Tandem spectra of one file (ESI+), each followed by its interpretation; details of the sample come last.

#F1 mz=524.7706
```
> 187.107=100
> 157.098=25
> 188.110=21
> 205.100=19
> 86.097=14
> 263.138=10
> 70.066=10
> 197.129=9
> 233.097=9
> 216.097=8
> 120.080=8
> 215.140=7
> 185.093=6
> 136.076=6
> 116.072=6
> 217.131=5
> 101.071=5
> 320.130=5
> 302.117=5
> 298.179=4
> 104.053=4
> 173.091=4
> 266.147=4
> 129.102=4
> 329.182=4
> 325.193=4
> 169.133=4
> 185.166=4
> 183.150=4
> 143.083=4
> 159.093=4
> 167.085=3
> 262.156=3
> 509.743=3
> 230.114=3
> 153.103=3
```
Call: Small ions: 157.098 C7H13N2O2+, 136.076 C8H10NO+, 120.080 C8H10N+, 101.071 C4H9N2O+. tR 3.6 min.

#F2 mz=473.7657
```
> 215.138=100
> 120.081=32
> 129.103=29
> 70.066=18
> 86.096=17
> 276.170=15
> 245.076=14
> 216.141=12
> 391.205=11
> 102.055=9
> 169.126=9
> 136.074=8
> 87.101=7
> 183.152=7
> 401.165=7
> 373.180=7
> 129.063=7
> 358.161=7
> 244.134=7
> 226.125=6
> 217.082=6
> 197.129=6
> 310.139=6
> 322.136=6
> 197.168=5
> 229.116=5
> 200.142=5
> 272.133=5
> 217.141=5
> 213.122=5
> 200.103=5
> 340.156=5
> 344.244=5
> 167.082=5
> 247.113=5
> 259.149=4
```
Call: Small ions: 129.103 C6H13N2O+, 120.081 C8H10N+, 102.055 C4H8NO2+, 86.096 C5H12N+, 70.066 C4H8N+. Often a marker: 120.081 (phenylalanine immonium), 86.096 (leucine or isoleucine immonium), 70.066 (proline immonium); isomers are possible. tR 3.5 min.

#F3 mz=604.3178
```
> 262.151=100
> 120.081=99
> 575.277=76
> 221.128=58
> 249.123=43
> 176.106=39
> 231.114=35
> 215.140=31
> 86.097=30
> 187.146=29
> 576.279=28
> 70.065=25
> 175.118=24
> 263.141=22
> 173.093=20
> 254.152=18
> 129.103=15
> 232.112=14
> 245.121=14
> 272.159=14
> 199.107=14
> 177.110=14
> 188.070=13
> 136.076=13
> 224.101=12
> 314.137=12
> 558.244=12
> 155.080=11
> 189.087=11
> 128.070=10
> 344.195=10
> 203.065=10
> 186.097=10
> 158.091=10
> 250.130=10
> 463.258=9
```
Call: Ion C29H43N6O8+, likely [M+H]+ of C29H42N6O8; structure open. Likely class: Polypeptides. What was isolated is the M+1 isotope of that ion. Estimated probability 0.82. tR 3.5 min.

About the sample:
Sample origin: Acinonyx jubatus
MS platform: maXis
Preparation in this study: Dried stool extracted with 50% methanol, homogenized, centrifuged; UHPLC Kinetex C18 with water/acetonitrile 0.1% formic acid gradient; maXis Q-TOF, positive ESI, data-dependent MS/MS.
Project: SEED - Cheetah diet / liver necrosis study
Keywords: cheetah, liver, diet, food, fecal
Accession: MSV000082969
